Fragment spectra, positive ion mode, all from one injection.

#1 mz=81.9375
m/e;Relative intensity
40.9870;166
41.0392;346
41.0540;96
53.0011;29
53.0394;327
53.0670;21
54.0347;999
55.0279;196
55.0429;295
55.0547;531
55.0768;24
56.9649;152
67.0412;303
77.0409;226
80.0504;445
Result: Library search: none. No confident formula.

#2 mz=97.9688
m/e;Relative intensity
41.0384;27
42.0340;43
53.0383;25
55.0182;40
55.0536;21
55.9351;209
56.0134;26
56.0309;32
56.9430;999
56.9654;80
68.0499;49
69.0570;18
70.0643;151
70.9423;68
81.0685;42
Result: Likely inorganic or metal-containing ion.

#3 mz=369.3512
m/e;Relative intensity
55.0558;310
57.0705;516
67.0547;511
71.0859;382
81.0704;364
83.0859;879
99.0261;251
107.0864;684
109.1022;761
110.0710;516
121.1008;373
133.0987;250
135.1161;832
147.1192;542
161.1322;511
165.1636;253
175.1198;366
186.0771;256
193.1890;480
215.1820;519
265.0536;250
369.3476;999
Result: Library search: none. No confident formula. Fragments with one fitting formula: 165.1636 C12H21+, 161.1322 C12H17+, 135.1161 C10H15+, 121.1008 C9H13+, 110.0710 C5H8N3+, 83.0859 C6H11+, 71.0859 C5H11+, 67.0547 C5H7+. Possible markers: 110.0710 (histidine immonium).

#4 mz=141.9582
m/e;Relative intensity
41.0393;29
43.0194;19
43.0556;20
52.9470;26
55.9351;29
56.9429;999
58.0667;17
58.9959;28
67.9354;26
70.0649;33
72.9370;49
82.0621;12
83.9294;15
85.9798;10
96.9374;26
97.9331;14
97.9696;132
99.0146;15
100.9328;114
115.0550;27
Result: Likely inorganic or metal-containing ion.

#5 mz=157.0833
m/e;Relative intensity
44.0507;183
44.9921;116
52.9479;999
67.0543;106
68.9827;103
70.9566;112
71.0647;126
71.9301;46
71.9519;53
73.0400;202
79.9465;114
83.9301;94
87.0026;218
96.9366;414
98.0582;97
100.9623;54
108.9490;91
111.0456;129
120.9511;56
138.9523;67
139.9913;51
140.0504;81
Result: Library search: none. No confident formula.

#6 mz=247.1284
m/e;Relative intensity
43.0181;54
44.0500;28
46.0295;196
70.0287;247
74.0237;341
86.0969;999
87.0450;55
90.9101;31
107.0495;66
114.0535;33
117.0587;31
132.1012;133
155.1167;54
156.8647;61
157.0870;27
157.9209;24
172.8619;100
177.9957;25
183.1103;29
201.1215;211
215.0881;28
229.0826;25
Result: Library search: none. Ranked ion formulas (unconfirmed): C10H19N2O5+ (score 0.72, explains 50%). If right, neutral C10H18N2O5, [M+H]+. Assuming C10H19N2O5+: fragments: 155.1167 C8H15N2O+, 132.1012 C6H14NO2+, 107.0495 C7H7O+, 86.0969 C5H12N+, 74.0237 C2H4NO2+, 70.0287 C3H4NO+, 46.0295 CH4NO+, 43.0181 C2H3O+. Mass differences fit CH2O2 to 201.1215.

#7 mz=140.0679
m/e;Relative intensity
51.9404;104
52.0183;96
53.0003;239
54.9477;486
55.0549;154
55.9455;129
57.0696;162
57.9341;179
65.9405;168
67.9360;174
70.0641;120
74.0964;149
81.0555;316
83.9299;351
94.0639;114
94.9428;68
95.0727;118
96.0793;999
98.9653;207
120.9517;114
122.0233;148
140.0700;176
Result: Tentative composition C5H11NNaO2+. This spectrum alone may not be enough to confirm it.

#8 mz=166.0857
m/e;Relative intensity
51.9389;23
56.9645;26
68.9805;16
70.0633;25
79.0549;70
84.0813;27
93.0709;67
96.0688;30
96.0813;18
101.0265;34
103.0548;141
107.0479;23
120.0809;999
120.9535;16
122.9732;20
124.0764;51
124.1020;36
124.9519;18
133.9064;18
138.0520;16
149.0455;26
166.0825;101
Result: Tentative composition C9H12NO2+. This spectrum alone may not be enough to confirm it.
Peaks: 124.0764 C7H10NO+ (loss of C2H2O) | 120.0809 C8H10N+ (loss of CH2O2) | 103.0548 C8H7+ (loss of CH5NO2) | 79.0549 C6H7+ (loss of C3H5NO2)
Candidates for C9H11NO2 [M+H]+, with the chance of each: 45% Phenylalanine, NC(Cc1ccccc1)C(=O)O | 55% not listed

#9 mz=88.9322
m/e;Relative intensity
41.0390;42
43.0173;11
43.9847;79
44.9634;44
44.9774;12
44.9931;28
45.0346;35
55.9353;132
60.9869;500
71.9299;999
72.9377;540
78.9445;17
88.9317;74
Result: Likely inorganic or metal-containing ion.

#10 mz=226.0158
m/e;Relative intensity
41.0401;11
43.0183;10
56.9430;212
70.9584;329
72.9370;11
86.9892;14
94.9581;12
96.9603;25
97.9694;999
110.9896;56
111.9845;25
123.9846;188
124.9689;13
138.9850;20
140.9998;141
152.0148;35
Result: Likely inorganic or metal-containing ion.

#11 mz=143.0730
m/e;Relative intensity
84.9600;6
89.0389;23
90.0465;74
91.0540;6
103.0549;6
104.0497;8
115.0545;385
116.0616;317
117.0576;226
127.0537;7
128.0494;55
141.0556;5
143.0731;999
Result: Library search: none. No confident formula. Mass differences fit HCN to 116.0616. Fragments with one fitting formula: 128.0494 C9H6N+, 115.0545 C9H7+, 89.0389 C7H5+.

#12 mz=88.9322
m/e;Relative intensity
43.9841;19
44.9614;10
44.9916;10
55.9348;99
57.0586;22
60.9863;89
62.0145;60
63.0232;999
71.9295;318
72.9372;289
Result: Likely inorganic or metal-containing ion.

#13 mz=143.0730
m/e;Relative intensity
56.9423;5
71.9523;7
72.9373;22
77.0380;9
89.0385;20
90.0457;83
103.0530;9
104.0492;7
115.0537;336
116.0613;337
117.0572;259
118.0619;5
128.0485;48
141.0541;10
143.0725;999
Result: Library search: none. No confident formula. Mass differences fit HCN to 116.0613. Fragments with one fitting formula: 128.0485 C9H6N+, 115.0537 C9H7+, 89.0385 C7H5+.

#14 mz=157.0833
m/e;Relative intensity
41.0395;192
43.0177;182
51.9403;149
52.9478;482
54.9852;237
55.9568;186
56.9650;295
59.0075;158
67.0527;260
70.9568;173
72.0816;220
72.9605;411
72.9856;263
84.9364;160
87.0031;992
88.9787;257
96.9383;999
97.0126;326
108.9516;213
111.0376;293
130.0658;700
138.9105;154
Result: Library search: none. No confident formula.

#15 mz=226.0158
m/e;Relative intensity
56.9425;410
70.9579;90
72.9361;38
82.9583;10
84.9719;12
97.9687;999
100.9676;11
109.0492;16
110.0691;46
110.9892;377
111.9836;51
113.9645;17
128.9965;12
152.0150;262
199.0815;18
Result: Likely inorganic or metal-containing ion.

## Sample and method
Species: Homo sapiens
Mass spectrometer: 6545 Q-TOF LC/MS
Title: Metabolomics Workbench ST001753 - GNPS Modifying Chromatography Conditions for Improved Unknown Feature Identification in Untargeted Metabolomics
